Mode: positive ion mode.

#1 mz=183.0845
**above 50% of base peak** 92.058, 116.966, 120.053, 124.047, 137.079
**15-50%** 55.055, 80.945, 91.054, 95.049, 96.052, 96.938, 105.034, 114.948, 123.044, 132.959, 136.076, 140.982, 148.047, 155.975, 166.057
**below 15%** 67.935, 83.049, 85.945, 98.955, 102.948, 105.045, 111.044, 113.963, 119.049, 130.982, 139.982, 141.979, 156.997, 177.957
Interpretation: Neutral losses: NH3 to 166.057, H2O + NH3 to 148.047, CH2O2 to 137.079. By mass alone: 95.049 C6H7O+, 91.054 C7H7+, 83.049 C5H7O+, 55.055 C4H7+. Often a marker: 91.054 (benzyl or tropylium); isomers are possible.

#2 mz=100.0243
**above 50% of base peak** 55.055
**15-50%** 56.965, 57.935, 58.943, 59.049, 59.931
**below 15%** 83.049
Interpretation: No confident match or formula.

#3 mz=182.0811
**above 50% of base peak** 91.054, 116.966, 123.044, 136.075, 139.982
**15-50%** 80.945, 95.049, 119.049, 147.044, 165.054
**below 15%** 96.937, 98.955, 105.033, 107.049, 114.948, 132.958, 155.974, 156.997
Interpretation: Neutral losses: NH3 to 165.054, H2O + NH3 to 147.044, CH2O2 to 136.075. By mass alone: 136.075 C8H10NO+, 107.049 C7H7O+, 95.049 C6H7O+, 91.054 C7H7+. Often a marker: 136.075 (tyrosine immonium), 91.054 (benzyl or tropylium); isomers are possible.

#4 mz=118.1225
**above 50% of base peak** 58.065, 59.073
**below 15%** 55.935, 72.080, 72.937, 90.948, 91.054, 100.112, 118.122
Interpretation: [M+H]+ of C6H15NO; best candidate, uncertain: N,N-Diethylethanolamine, CCN(CC)CCO. Likely class: Organonitrogen compounds.
Ranked candidates for C6H15NO [M+H]+: N,N-Diethylethanolamine, CCN(CC)CCO, p=0.70; not listed, p=0.30
Annotated peaks: 118.122 C6H16NO+ (precursor); 100.112 C6H14N+ loss of H2O; 72.080 C4H10N+ loss of C2H6O; 58.065 C3H8N+ loss of C3H8O

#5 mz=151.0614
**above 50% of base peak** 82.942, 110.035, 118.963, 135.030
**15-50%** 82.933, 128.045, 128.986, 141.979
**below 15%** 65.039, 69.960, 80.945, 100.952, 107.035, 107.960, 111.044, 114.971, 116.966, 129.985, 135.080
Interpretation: The ion is C6H7N4O+. Some main peaks are unassigned, so the spectrum may be mixed.

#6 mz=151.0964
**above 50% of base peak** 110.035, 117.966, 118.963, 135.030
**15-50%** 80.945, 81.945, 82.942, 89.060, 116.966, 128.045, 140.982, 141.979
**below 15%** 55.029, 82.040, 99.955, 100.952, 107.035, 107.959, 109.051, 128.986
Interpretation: The ion is C6H15O4+. Some main peaks are unassigned, so the spectrum may be mixed.

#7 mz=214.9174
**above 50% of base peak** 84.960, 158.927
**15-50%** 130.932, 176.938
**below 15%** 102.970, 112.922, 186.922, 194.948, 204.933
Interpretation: Likely inorganic or metal-containing ion.

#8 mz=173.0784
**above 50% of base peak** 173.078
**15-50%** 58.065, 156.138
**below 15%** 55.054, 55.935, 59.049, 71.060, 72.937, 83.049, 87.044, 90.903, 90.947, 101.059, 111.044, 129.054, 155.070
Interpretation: By mass alone: 71.060 C3H7N2+, 59.049 C3H7O+.

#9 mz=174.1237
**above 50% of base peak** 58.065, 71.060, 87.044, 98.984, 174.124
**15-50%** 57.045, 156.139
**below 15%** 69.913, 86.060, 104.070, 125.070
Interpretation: Likely formula C7H15N3O2 ([M+H]+, ion C7H16N3O2+). Likely class: Carboxylic acids and derivatives.
Annotated peaks: 174.124 C7H16N3O2+ (precursor); 125.070 C6H9N2O+ loss of CH7NO; 104.070 C4H10NO2+ loss of C3H6N2; 87.044 C4H7O2+ loss of C3H9N3; 86.060 C4H8NO+ loss of C3H8N2O; 71.060 C3H7N2+; 58.065 C3H8N+; 57.045 C2H5N2+

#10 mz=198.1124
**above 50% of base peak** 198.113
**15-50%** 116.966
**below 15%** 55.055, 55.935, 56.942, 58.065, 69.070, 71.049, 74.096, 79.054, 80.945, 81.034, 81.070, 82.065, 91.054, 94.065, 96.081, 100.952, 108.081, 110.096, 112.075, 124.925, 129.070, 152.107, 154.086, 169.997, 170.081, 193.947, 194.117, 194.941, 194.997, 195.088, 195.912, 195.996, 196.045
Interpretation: Neutral losses: C2H4 to 170.081, CH2O2 to 152.107, C5H7NO3 to 69.070. By mass alone: 154.086 C8H12NO2+, 152.107 C9H14NO+, 110.096 C7H12N+, 108.081 C7H10N+, 96.081 C6H10N+, 94.065 C6H8N+, 91.054 C7H7+, 82.065 C5H8N+, 81.070 C6H9+, 81.034 C5H5O+, 79.054 C6H7+, 74.096 C4H12N+, 71.049 C4H7O+, 69.070 C5H9+, 58.065 C3H8N+, 55.055 C4H7+.

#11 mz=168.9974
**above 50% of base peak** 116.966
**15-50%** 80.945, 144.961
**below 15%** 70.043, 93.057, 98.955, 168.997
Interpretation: Likely inorganic or metal-containing ion.

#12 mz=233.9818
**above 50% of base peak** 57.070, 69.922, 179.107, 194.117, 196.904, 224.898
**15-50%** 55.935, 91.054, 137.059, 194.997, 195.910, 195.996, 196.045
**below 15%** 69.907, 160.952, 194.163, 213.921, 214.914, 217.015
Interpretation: Unassigned.

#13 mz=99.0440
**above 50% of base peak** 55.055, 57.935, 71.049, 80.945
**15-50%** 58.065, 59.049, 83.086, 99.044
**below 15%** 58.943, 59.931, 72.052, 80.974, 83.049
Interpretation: The ion is C5H7O2+.

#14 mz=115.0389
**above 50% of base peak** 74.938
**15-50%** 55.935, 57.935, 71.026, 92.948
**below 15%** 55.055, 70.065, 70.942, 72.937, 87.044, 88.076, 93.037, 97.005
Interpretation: By mass alone: 87.044 C4H7O2+.

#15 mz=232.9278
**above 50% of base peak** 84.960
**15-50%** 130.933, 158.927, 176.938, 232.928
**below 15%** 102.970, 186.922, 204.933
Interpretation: Likely inorganic or metal-containing ion.

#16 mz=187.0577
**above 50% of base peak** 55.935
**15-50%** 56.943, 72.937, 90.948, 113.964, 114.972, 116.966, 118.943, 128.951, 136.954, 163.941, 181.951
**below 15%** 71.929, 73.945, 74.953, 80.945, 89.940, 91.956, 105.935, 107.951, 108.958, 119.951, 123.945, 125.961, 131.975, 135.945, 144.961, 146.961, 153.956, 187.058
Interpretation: Best ion formula, uncertain: C6H12NaO5+. This spectrum alone may not be enough to confirm it. Some main peaks are unassigned, so the spectrum may be mixed.
